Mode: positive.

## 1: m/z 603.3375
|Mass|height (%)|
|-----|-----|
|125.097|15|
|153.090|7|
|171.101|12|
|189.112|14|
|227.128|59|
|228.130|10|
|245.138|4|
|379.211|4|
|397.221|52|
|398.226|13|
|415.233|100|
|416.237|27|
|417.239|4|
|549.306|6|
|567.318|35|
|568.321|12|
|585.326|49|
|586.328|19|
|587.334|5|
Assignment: Ion formula probably C30H51O12+. RT 5.1 min.
Fragment ions: m/z 585.326 C30H49O11+ | m/z 567.318 C30H47O10+ | m/z 549.306 C30H45O9+ | m/z 415.233 C21H35O8+ | m/z 397.221 C21H33O7+ | m/z 379.211 C21H31O6+ | m/z 245.138 C12H21O5+ | m/z 227.128 C12H19O4+ | m/z 189.112 C9H17O4+ | m/z 171.101 C9H15O3+ | m/z 153.090 C9H13O2+

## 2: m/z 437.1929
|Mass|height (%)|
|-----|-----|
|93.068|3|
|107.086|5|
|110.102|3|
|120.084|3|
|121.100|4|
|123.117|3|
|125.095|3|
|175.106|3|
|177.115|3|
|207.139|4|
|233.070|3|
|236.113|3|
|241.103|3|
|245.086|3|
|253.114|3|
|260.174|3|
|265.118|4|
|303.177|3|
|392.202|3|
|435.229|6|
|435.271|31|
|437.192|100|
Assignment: Ion formula probably C24H30NaO6+. This scan alone may not settle the call. RT 5.0 min.

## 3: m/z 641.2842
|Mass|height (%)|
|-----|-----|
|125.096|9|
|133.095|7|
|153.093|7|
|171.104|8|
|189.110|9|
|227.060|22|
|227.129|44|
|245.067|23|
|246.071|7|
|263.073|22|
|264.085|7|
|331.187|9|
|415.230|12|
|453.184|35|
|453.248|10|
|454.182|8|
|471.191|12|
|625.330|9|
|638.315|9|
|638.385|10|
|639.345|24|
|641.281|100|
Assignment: By mass alone: 125.096 C8H13O+. No formula scored well. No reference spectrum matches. RT 5.1 min.

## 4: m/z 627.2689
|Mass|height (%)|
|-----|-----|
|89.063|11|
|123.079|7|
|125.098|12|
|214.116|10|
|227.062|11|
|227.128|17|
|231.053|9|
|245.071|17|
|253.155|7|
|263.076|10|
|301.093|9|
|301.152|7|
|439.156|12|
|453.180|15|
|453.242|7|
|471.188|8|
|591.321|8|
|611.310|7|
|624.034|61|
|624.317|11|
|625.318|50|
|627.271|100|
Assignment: Ion formula probably C36H39N2O8+. Another ion of the same compound would help confirm this. RT 4.9 min.

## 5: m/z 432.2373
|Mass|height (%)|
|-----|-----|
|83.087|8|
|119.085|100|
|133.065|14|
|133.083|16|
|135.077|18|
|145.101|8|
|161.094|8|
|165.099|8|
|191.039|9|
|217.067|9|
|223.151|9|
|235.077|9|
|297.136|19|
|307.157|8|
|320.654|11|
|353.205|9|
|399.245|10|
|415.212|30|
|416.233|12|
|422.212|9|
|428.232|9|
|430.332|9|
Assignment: Ion formula probably C24H34NO6+. (p = 0.61). RT 5.0 min.
Fragment ions: m/z 415.212 C24H31O6+ | m/z 297.136 C18H19NO3+• | m/z 145.101 C11H13+ | m/z 133.065 C9H9O+ | m/z 119.085 C9H11+

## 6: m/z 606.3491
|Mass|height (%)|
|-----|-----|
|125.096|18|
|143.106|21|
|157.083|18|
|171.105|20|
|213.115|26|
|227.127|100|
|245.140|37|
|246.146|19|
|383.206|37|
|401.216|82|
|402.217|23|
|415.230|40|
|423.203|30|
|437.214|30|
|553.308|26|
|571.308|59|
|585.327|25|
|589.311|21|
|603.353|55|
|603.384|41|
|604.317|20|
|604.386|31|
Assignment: The ion is C29H52NO12+. This scan alone may not settle the call. (p = 0.96). RT 4.9 min.
Fragment ions: m/z 571.308 C29H47O11+ | m/z 401.216 C20H33O8+ | m/z 383.206 C20H31O7+ | m/z 245.140 C15H19NO2+• | m/z 227.127 C12H19O4+ | m/z 213.115 C14H15NO+• | m/z 171.105 C12H13N+• | m/z 143.106 C8H15O2+ | m/z 125.096 C8H13O+

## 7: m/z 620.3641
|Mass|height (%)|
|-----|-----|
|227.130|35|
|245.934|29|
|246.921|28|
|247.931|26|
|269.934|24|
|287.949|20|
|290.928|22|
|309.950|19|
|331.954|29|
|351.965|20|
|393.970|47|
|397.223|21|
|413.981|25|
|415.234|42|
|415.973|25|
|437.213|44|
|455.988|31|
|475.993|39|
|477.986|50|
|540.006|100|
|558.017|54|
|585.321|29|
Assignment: The ion is C30H54NO12+. This scan alone may not settle the call. Some main peaks are unassigned, so the spectrum may be mixed. RT 5.0 min.

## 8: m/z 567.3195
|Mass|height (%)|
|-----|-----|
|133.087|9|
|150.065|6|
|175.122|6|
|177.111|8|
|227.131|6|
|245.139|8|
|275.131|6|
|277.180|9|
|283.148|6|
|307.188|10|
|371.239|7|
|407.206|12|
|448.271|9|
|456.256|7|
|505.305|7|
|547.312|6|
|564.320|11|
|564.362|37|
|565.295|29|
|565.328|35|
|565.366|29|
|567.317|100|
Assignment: Precursor loses HF to 547.312. No formula scored well. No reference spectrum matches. RT 5.1 min.

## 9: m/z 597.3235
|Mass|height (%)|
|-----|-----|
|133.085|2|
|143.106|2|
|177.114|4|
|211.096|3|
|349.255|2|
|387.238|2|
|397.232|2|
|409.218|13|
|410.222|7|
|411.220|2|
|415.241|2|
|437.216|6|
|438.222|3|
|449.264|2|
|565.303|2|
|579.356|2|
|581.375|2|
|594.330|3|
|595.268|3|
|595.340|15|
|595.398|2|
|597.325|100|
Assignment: The ion is C29H50NaO11+. This scan alone may not settle the call. RT 5.0 min.

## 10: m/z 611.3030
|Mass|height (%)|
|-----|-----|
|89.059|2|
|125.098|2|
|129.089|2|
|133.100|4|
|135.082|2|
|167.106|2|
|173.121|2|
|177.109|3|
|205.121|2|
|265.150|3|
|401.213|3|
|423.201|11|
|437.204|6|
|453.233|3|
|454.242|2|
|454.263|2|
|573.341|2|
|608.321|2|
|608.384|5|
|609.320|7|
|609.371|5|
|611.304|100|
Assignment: The ion is C29H48NaO12+. This scan alone may not settle the call. RT 4.9 min.

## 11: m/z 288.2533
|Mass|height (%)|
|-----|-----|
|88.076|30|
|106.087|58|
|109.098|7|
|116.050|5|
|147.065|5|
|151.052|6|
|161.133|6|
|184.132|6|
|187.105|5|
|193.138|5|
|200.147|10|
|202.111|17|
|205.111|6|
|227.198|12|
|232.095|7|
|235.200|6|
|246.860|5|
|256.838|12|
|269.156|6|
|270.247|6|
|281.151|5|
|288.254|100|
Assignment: The ion is C16H34NO3+. RT 5.0 min.

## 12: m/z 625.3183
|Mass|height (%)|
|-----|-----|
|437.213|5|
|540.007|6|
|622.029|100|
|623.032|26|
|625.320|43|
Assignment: Ion formula probably C30H50NaO12+. Another ion of the same compound would help confirm this. Some main peaks are unassigned, so the spectrum may be mixed. RT 5.1 min.

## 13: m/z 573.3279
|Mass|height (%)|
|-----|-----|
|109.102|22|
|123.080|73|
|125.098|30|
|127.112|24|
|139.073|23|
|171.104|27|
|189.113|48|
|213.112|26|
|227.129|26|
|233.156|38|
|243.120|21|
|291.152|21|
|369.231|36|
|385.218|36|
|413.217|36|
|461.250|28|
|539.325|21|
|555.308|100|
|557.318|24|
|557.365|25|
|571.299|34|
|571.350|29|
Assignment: By mass alone: 127.112 C8H15O+, 123.080 C8H11O+, 109.102 C8H13+. No formula scored well. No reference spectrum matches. RT 4.8 min.

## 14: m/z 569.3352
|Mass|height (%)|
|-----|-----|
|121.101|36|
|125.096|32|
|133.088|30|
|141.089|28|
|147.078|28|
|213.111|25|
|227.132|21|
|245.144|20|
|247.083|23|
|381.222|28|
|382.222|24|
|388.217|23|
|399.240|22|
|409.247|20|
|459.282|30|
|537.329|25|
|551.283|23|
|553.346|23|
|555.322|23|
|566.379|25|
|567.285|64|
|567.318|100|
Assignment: By mass alone: 125.096 C8H13O+, 121.101 C9H13+. No formula scored well. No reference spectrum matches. RT 4.9 min.

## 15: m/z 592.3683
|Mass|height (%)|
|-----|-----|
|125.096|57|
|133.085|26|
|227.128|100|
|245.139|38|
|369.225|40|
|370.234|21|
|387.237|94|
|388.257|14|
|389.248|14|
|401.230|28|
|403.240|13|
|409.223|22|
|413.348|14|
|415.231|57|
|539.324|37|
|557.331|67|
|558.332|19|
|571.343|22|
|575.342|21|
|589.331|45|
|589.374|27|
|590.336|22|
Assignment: Ion formula probably C29H54NO11+. RT 5.0 min.
Fragment ions: m/z 575.342 C29H51O11+ | m/z 557.331 C29H49O10+ | m/z 415.231 C21H35O8+ | m/z 387.237 C20H35O7+ | m/z 370.234 C20H34O6+• | m/z 369.225 C20H33O6+ | m/z 245.139 C12H21O5+ | m/z 227.128 C12H19O4+ | m/z 125.096 C8H13O+

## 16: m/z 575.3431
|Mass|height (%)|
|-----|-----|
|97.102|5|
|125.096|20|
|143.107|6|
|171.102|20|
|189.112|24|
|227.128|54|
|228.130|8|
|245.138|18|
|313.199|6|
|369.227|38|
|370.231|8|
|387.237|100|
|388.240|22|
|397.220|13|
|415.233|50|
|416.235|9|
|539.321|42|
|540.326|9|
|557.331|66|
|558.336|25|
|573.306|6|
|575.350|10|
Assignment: Ion formula probably C29H51O11+. RT 5.0 min.
Fragment ions: m/z 557.331 C29H49O10+ | m/z 539.321 C29H47O9+ | m/z 415.233 C21H35O8+ | m/z 397.220 C21H33O7+ | m/z 387.237 C20H35O7+ | m/z 369.227 C20H33O6+ | m/z 313.199 C17H29O5+ | m/z 245.138 C12H21O5+ | m/z 227.128 C12H19O4+ | m/z 189.112 C9H17O4+ | m/z 171.102 C9H15O3+ | m/z 143.107 C8H15O2+ | m/z 125.096 C8H13O+ | m/z 97.102 C7H13+

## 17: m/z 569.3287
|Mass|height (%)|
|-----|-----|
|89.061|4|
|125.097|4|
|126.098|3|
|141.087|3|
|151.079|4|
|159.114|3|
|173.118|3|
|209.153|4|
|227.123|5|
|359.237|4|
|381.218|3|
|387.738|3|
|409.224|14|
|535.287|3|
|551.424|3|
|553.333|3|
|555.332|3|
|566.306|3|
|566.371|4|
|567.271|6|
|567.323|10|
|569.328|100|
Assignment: Ion formula probably C30H49O10+. This scan alone may not settle the call. RT 4.9 min.

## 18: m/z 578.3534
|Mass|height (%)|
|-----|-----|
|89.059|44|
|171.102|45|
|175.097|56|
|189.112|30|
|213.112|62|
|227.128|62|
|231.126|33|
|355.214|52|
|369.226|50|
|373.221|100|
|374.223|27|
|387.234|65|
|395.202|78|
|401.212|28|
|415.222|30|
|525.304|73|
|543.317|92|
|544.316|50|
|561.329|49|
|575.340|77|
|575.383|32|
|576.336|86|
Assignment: The ion is C28H52NO11+. This scan alone may not settle the call. RT 4.8 min.

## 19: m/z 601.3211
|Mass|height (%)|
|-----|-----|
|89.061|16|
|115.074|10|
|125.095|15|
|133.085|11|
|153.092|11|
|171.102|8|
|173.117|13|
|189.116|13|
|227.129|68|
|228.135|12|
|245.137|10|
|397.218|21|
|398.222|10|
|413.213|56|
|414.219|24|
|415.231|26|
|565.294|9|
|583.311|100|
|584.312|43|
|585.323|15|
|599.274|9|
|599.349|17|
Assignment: The ion is C30H49O12+. This scan alone may not settle the call. RT 4.9 min.

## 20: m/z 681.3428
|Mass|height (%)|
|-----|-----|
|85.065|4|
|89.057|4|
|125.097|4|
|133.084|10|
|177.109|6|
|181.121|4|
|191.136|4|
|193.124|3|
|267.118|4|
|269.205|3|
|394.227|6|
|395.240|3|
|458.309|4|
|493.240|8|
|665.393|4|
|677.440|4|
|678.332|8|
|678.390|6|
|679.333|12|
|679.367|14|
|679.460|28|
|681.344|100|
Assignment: By mass alone: 85.065 C5H9O+. No formula scored well. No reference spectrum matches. RT 5.1 min.

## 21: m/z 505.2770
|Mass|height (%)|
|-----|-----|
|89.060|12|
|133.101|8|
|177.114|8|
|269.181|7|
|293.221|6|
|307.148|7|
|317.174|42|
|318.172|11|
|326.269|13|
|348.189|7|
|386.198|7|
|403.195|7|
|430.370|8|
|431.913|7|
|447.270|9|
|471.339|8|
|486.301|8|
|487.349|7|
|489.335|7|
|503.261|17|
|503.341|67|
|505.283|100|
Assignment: By mass alone: 133.101 C10H13+. No formula scored well. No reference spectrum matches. RT 5.0 min.

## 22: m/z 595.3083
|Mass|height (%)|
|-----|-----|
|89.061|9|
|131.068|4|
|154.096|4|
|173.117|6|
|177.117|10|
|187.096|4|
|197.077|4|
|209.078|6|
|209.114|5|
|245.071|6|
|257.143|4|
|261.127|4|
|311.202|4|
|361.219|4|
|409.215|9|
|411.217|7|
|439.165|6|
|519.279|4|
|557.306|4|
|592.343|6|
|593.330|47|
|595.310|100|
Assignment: Ion formula probably C29H48NaO11+. Another ion of the same compound would help confirm this. RT 4.8 min.
